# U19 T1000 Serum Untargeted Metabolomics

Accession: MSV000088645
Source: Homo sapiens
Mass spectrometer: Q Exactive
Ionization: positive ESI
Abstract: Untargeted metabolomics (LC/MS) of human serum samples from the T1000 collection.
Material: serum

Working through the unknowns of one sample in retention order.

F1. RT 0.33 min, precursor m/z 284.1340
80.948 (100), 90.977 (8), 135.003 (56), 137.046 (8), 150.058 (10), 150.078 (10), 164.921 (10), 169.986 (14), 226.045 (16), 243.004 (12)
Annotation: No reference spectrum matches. No confident formula. By mass alone: 150.078 C6H8N5+, 137.046 C5H5N4O+.

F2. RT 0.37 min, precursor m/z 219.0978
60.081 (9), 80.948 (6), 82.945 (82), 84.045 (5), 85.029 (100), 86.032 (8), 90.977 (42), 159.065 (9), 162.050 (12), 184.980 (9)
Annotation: Likely formula C8H14N2O5 ([M+H]+, ion C8H15N2O5+). Much of the strong signal is not assigned to this ion.

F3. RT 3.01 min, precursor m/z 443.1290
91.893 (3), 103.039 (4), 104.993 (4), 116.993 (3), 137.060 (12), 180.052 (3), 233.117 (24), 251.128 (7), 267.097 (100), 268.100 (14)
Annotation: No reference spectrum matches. No confident formula. Losses from the precursor: C6H8O6 to 267.097. By mass alone: 137.060 C8H9O2+.
